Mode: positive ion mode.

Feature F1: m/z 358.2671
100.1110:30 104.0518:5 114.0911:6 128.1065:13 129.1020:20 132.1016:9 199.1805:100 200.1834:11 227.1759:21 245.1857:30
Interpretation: Ion C18H36N3O4+, likely [M+H]+ of C18H35N3O4; structure open. Confidence 0.92. Retention time: 6.6 min.
Ranked candidates for C18H35N3O4 [M+H]+: Leu-leu-leu, CC(C)CC(N)C(=O)NC(CC(C)C)C(=O)NC(CC(C)C)C(=O)O, p=17% | Ile-Ile-Ile, CCC(C)C(N)C(=O)NC(C(=O)NC(C(=O)O)C(C)CC)C(C)CC, p=3% | none of these, p=80%
Assigned peaks: 100.1110: C6H14N+ | 114.0911: C6H12NO+ | 128.1065: C7H14NO+ | 129.1020: C6H13N2O+ | 132.1016: C6H14NO2+ | 199.1805: C11H23N2O+

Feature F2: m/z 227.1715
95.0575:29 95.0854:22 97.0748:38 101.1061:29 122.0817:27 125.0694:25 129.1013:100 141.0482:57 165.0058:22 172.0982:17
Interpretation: Low-mass fragments fit 101.1061 C5H13N2+. Retention time: 6.6 min.

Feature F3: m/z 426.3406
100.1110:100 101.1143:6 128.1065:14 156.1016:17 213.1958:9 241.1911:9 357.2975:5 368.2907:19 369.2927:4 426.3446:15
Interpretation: Low-mass fragments fit 100.1110 C6H14N+. Retention time: 6.7 min.

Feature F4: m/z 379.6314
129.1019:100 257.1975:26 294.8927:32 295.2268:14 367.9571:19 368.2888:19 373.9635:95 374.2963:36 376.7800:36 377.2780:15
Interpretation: Unassigned. Retention time: 6.8 min.

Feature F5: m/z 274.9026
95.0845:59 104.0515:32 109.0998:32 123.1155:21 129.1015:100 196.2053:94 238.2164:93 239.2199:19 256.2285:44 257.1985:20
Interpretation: No confident match or formula. Retention time: 6.8 min.

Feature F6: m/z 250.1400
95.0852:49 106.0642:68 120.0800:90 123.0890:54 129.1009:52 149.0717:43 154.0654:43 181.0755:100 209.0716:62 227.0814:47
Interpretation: No confident match or formula. Retention time: 6.8 min.

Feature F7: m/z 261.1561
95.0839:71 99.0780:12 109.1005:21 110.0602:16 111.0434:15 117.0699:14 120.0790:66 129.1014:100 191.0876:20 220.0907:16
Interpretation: Ranked ion formulas (unconfirmed): C15H21N2O2+, score 0.66. Under C15H21N2O2+: fragment formulas: 129.1014 C6H13N2O+, 120.0790 C8H10N+, 117.0699 C9H9+, 111.0434 C6H7O2+, 110.0602 C6H8NO+, 109.1005 C8H13+, 99.0780 C6H11O+, 95.0839 C7H11+. Retention time: 6.9 min.

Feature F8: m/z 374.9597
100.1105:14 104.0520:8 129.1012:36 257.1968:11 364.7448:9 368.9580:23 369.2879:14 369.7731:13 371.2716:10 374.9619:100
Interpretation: Low-mass fragments fit 100.1105 C6H14N+. Retention time: 7.0 min.

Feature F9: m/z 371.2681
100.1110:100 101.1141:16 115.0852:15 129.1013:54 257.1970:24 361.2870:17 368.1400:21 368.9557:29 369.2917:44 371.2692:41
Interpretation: Low-mass fragments fit 115.0852 C5H11N2O+, 100.1110 C6H14N+. Retention time: 7.0 min.

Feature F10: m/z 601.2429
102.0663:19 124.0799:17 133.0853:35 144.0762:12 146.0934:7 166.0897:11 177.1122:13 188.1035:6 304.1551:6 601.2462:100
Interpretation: Best ion formula, uncertain: C26H42NaO14+. Another ion of the same compound would help confirm this. Confidence 0.64. Retention time: 7.0 min.
Assigned peaks: 133.0853: C6H13O3+ | 177.1122: C8H17O4+ | 601.2462: C26H42NaO14+ (precursor)

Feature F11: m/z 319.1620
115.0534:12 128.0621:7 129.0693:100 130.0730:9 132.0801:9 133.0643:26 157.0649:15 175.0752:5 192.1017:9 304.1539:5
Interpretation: Ranked ion formulas (unconfirmed): C17H23N2O4+, score 0.27. Retention time: 7.1 min.

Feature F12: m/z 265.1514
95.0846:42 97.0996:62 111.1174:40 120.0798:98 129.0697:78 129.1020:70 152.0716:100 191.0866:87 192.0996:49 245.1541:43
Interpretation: Low-mass fragments fit 111.1174 C8H15+, 97.0996 C7H13+. Retention time: 7.1 min.

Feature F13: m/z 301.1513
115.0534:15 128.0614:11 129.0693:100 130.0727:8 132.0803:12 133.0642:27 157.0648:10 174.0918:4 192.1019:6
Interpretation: Ranked ion formulas (unconfirmed): C17H21N2O3+, score 0.37. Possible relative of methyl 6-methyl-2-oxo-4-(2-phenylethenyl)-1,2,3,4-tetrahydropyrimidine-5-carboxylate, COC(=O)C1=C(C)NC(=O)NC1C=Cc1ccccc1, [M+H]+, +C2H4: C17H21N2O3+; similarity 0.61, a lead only. Retention time: 7.1 min.

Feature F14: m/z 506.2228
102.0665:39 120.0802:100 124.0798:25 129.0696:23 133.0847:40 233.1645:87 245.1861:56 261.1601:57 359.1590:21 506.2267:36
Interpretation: Ion C26H33N3NaO6+, likely [M+Na]+ of C26H33N3O6; structure open. Another ion of the same compound would help confirm this. Confidence 0.84. Retention time: 7.1 min.
Assigned peaks: 102.0665: C3H8N3O+ | 120.0802: C8H10N+ | 129.0696: C10H9+ | 233.1645: C14H21N2O+ | 506.2267: C26H33N3NaO6+ (precursor)

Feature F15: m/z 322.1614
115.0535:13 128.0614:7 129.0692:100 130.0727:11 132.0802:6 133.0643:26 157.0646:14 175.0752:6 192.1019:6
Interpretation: Best ion formula, uncertain: C15H25NNaO5+. Another ion of the same compound would help confirm this. Confidence 0.58. Retention time: 7.1 min.
Assigned peaks: 115.0535: C9H7+ | 129.0692: C10H9+ | 132.0802: C9H10N+ | 133.0643: C9H9O+ | 157.0646: C11H9O+ | 175.0752: C11H11O2+ | 192.1019: C11H14NO2+

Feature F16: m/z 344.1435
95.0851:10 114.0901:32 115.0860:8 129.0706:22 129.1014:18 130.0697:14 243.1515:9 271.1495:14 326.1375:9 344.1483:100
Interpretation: Low-mass fragments fit 115.0860 C5H11N2O+. Retention time: 7.1 min.

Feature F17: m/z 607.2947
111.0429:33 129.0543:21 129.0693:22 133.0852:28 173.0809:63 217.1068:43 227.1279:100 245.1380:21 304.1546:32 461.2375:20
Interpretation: Neutral losses: C6H10O4 to 461.2375. Retention time: 7.2 min.

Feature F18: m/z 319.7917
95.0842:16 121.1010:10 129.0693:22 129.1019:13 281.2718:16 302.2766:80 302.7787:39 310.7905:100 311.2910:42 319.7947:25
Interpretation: Unassigned. Retention time: 7.4 min.

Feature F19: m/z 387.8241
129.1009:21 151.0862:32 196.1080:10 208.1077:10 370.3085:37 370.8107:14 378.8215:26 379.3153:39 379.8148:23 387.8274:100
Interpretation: Unassigned. Retention time: 7.4 min.

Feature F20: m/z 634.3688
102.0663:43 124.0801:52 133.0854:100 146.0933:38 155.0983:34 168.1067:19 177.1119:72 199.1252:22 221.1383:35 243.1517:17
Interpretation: Best ion formula, uncertain: C34H53KN5O4+. Another ion of the same compound would help confirm this. Confidence 0.70. Retention time: 7.4 min.
Assigned peaks: 102.0663: C3H8N3O+ | 243.1517: C15H24K+

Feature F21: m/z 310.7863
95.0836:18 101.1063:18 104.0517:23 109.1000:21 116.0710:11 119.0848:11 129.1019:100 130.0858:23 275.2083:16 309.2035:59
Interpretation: Low-mass fragments fit 101.1063 C5H13N2+. Retention time: 7.5 min.

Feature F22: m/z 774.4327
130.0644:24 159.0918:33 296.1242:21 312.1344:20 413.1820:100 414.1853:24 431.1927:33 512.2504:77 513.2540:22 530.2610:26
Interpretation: Ion C38H60N7O10+, likely [M+H]+ of C38H59N7O10; structure open. Confidence 0.80. Retention time: 7.5 min.
Assigned peaks: 130.0644: C9H8N+ | 159.0918: C10H11N2+ | 530.2610: C26H36N5O7+

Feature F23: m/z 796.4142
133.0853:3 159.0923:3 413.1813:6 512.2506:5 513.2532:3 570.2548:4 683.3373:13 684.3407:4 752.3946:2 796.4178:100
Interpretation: Ion C38H59N7NaO10+, likely [M+Na]+ of C38H59N7O10; structure open. Another ion of the same compound would help confirm this. Confidence 0.74. Retention time: 7.5 min.
Assigned peaks: 159.0923: C10H11N2+ | 796.4178: C38H59N7NaO10+ (precursor)

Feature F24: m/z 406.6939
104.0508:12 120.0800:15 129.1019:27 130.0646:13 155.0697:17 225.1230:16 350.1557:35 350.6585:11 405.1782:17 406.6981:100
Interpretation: No annotation. Retention time: 7.5 min.

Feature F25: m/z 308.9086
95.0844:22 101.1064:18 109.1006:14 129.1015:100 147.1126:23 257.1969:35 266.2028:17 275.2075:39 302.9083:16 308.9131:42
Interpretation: Low-mass fragments fit 101.1064 C5H13N2+. Retention time: 7.6 min.

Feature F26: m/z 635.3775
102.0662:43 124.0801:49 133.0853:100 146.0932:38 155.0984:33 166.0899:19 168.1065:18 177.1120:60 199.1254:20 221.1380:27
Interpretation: Likely HO-PEG14-OH, OCCOCCOCCOCCOCCOCCOCCOCCOCCOCCOCCOCCOCCOCCO or a close isomer (C28H58O15, [M+H]+). Class: Organooxygen compounds. Confidence 0.88. Retention time: 7.6 min.
Ranked candidates for C28H58O15 [M+H]+: HO-PEG14-OH, OCCOCCOCCOCCOCCOCCOCCOCCOCCOCCOCCOCCOCCOCCO, p=48% | none of these, p=52%
Assigned peaks: 133.0853: C6H13O3+ | 177.1120: C8H17O4+ | 221.1380: C10H21O5+

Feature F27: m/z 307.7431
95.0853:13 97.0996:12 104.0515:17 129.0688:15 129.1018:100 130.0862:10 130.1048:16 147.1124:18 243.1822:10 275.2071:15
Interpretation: Low-mass fragments fit 97.0996 C7H13+. Retention time: 7.7 min.

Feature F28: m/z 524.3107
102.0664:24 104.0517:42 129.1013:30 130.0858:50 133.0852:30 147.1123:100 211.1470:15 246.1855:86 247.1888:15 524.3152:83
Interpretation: Ranked ion formulas (unconfirmed): C27H46N3O5S+, score 0.10. Retention time: 7.7 min.

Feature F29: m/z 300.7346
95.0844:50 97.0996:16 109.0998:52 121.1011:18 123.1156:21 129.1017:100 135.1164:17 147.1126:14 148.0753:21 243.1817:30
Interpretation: Low-mass fragments fit 97.0996 C7H13+. Retention time: 7.8 min.

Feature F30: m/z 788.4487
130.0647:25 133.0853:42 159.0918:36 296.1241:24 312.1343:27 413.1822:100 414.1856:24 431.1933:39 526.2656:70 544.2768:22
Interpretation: Best ion formula, uncertain: C39H62N7O10+. Confidence 0.63. Retention time: 7.8 min.
Assigned peaks: 130.0647: C9H8N+ | 159.0918: C10H11N2+

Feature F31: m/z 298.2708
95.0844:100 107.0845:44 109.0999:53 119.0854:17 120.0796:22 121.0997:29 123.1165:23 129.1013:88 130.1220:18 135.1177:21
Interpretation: Best ion formula, uncertain: C18H36NO2+. This scan alone may not settle the call. Confidence 0.87. Retention time: 7.8 min.
Assigned peaks: 95.0844: C7H11+ | 107.0845: C8H11+ | 109.0999: C8H13+ | 119.0854: C9H11+ | 120.0796: C8H10N+ | 121.0997: C9H13+ | 123.1165: C9H15+ | 130.1220: C7H16NO+ | 135.1177: C10H15+

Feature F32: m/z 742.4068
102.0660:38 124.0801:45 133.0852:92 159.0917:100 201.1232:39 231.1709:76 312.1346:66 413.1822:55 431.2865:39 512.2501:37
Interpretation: Ion C37H56N7O9+, likely [M+H]+ of C37H55N7O9; structure open. Class: Peptidomimetics. This scan alone may not settle the call. Confidence 0.82. Retention time: 7.8 min.
Assigned peaks: 102.0660: C3H8N3O+ | 159.0917: C10H11N2+ | 201.1232: C9H17N2O3+ | 512.2501: C26H34N5O6+

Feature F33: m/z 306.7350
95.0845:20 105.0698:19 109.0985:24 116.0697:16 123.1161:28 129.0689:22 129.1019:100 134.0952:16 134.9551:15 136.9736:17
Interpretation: Not annotated. Retention time: 7.9 min.

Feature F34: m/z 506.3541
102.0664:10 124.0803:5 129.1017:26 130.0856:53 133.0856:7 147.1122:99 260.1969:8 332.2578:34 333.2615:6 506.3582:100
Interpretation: Ion C28H48N3O5+, likely [M+H]+ of C28H47N3O5; structure open. Confidence 0.80. Retention time: 8.0 min.
Assigned peaks: 102.0664: C3H8N3O+ | 129.1017: C6H13N2O+ | 130.0856: C6H12NO2+ | 147.1122: C6H15N2O2+ | 332.2578: C21H34NO2+ | 506.3582: C28H48N3O5+ (precursor)

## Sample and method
Organism or sample type: Photorhabdus or Xenorhabdus
Instrument: impact
Preparation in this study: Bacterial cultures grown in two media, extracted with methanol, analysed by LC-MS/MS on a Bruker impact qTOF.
Method: Bruker impact qTOF LC-MS/MS
Material: bacterial culture extract
Extract: methanol
Data set: PhotoXeno Thai screen
